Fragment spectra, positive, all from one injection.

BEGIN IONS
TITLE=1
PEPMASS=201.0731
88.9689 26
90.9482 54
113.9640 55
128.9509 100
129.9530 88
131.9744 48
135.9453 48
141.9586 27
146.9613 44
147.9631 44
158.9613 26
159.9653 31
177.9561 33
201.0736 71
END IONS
Tentative composition C7H14NaO5+. A better scan would help confirm this. Much of the strong signal is not assigned to this ion. Observed at 1.2 min.

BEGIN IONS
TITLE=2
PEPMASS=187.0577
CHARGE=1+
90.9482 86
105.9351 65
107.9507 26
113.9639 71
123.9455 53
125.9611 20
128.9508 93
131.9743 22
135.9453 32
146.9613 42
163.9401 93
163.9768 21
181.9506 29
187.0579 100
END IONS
Tentative composition C6H12NaO5+. This spectrum alone may not be enough to confirm it. Much of the strong signal is not assigned to this ion. Observed at 0.8 min.

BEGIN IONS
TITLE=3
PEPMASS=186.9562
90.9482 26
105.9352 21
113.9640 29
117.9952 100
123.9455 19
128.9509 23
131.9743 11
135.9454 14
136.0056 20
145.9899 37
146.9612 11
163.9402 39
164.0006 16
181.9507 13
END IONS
Likely inorganic or metal-containing ion. Estimated probability 0.80. Observed at 0.5 min.

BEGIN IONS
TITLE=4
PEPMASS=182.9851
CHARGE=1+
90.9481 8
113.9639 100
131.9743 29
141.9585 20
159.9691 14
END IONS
Likely inorganic or metal-containing ion. Estimated probability 0.80. Observed at 1.4 min.

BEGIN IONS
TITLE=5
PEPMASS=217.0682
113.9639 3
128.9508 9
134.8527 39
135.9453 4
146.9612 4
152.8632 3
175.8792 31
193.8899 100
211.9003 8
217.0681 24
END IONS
Likely inorganic or metal-containing ion. A better scan would help confirm this. Estimated probability 0.78. Observed at 0.8 min.

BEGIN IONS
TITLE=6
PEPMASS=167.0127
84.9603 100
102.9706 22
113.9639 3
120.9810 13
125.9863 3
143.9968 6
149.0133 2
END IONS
Likely inorganic or metal-containing ion. Estimated probability 0.80. Observed at 0.5 min.

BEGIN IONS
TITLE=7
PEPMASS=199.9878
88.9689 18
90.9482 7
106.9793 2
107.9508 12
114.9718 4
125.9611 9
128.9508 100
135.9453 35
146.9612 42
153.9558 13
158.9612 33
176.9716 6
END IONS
Likely inorganic or metal-containing ion. Estimated probability 0.80. Observed at 1.4 min.

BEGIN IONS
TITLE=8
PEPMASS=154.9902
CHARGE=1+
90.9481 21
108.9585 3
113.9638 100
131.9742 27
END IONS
Likely inorganic or metal-containing ion. Estimated probability 0.80. Observed at 0.8 min.

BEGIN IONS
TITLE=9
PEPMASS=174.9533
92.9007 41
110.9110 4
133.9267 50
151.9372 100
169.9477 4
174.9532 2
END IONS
Likely inorganic or metal-containing ion. Estimated probability 0.80. Observed at 0.6 min.

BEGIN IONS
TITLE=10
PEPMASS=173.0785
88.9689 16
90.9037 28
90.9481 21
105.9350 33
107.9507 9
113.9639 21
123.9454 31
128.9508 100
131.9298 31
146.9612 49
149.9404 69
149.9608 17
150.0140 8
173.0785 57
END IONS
Tentative composition C6H14NaO4+. A better scan would help confirm this. Much of the strong signal is not assigned to this ion. Observed at 1.0 min.

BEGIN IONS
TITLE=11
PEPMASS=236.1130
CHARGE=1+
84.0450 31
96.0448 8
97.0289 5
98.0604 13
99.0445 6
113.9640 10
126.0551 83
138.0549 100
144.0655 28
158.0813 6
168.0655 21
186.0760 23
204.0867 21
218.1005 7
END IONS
Likely Methyl 2-acetamido-2-deoxy-glucopyranoside, COC1OC(CO)C(O)C(O)C1NC(C)=O or a close isomer (C9H17NO6, [M+H]+). Estimated probability 0.77. Observed at 0.9 min.
Annotated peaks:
84.0450: C4H6NO+ loss of C5H12O5
96.0448: C5H6NO+ loss of C4H12O5
97.0289: C5H5O2+ loss of C4H13NO4
98.0604: C5H8NO+ loss of C4H10O5
99.0445: C5H7O2+ loss of C4H11NO4
126.0551: C6H8NO2+ loss of C3H10O4
138.0549: C7H8NO2+ loss of C2H10O4
144.0655: C6H10NO3+ loss of C3H8O3
158.0813: C7H12NO3+ loss of C2H6O3
168.0655: C8H10NO3+ loss of CH8O3
186.0760: C8H12NO4+ loss of CH6O2
204.0867: C8H14NO5+ loss of CH4O

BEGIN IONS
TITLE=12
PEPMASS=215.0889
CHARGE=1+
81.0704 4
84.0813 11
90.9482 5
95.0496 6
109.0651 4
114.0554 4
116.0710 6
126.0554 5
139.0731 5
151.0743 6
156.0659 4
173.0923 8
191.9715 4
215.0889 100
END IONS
Losses from the precursor: CH2O2 + H2O to 151.0743. Fragments with one fitting formula: 156.0659 C7H10NO3+, 84.0813 C5H10N+. Possible markers: 84.0813 (lysine or pipecolate immonium). Observed at 1.2 min.

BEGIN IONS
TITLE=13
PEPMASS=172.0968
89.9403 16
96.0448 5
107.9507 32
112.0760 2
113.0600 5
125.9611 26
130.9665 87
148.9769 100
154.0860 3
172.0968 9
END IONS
Composition C8H14NO3+; not identified further. A better scan would help confirm this. Much of the strong signal is not assigned to this ion. Observed at 1.3 min.

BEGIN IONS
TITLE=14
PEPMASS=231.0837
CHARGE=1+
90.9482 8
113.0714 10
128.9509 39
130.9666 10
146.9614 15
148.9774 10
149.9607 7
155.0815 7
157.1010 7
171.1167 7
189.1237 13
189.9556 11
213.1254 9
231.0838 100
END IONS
Tentative composition C8H16NaO6+. This spectrum alone may not be enough to confirm it. Observed at 1.3 min.

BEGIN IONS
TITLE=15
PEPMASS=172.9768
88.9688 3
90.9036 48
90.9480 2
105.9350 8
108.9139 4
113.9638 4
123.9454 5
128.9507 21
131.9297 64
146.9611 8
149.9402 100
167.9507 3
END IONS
Likely inorganic or metal-containing ion. Estimated probability 0.80. Observed at 0.8 min.

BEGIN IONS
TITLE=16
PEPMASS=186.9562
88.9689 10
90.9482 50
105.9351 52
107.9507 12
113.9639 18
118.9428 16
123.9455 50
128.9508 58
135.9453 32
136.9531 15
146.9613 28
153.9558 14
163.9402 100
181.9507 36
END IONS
Likely inorganic or metal-containing ion. Estimated probability 0.80. Observed at 1.4 min.

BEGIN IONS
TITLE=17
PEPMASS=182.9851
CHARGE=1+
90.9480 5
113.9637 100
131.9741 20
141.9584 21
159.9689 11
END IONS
Likely inorganic or metal-containing ion. Estimated probability 0.80. Observed at 0.8 min.

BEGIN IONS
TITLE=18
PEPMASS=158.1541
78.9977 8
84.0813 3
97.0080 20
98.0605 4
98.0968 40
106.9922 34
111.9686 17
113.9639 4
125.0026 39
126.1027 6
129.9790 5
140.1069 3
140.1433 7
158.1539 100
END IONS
Tentative composition C9H20NO+. A better scan would help confirm this. Observed at 1.0 min.

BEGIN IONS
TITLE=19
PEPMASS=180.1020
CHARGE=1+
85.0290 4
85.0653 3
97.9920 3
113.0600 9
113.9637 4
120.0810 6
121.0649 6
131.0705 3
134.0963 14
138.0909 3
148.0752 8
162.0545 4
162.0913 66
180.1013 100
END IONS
C10H14NO2+; most likely C10H13NO2 as [M+H]+. No structure assigned. Estimated probability 0.82. Observed at 1.2 min.
Annotated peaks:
85.0290: C4H5O2+ loss of C6H9N
85.0653: C5H9O+ loss of C5H5NO
113.0600: C6H9O2+ loss of C4H5N
120.0810: C8H10N+ loss of C2H4O2
121.0649: C8H9O+ loss of C2H5NO
134.0963: C9H12N+ loss of CH2O2
138.0909: C8H12NO+ loss of C2H2O
148.0752: C9H10NO+ loss of CH4O
162.0913: C10H12NO+ loss of H2O
180.1013: precursor

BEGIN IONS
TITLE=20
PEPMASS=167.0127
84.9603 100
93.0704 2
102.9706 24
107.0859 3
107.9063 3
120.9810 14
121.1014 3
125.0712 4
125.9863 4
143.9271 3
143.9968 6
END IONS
Likely inorganic or metal-containing ion. Estimated probability 0.80. Observed at 1.4 min.

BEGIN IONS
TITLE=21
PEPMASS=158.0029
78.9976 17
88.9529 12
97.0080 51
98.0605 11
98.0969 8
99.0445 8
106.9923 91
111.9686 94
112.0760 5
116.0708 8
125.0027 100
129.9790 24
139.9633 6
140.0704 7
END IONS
No confident match or formula. Observed at 1.3 min.

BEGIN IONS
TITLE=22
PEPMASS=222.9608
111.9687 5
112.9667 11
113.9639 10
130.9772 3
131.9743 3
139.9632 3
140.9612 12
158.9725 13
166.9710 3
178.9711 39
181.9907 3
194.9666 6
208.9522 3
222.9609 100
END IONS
Likely inorganic or metal-containing ion. Estimated probability 0.80. Observed at 0.6 min.

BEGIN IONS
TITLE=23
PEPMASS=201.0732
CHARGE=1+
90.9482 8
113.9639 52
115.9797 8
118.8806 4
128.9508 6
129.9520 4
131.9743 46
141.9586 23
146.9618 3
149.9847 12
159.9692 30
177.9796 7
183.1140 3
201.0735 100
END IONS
Tentative composition C7H14NaO5+. This spectrum alone may not be enough to confirm it. Much of the strong signal is not assigned to this ion. Observed at 0.8 min.

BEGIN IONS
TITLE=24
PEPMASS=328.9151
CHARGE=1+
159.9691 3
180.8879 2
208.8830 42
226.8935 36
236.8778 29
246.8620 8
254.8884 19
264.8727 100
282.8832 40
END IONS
Likely inorganic or metal-containing ion. Estimated probability 0.80. Observed at 0.6 min.

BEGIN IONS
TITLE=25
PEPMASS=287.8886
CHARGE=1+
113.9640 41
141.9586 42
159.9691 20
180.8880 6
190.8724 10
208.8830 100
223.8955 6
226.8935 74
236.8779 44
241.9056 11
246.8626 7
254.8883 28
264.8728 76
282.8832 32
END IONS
Likely inorganic or metal-containing ion. Estimated probability 0.80. Observed at 0.6 min.

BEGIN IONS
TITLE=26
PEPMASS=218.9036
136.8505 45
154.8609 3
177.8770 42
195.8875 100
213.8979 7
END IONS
Likely inorganic or metal-containing ion. Estimated probability 0.80. Observed at 0.6 min.

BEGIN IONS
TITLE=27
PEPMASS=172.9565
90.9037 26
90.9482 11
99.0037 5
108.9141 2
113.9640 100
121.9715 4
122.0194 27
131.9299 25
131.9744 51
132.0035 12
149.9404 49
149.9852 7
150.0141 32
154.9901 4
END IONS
Likely inorganic or metal-containing ion. Estimated probability 0.80. Observed at 0.5 min.

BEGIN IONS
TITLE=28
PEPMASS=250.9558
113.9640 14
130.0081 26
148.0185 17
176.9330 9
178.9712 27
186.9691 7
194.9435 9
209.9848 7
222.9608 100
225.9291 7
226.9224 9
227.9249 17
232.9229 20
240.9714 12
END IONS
Likely inorganic or metal-containing ion. Estimated probability 0.80. Observed at 0.6 min.

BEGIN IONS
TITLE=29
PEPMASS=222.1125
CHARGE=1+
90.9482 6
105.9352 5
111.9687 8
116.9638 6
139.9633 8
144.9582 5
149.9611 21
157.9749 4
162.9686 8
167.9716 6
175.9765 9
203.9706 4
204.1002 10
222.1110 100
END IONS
Not annotated. Observed at 1.2 min.

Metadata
Source given for the study: environmental samples
Instrument: Q Exactive
Preparation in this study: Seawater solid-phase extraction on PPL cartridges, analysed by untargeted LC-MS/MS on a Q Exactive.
Extract: PPL solid-phase extraction
Material: coastal sea water DOM
Title: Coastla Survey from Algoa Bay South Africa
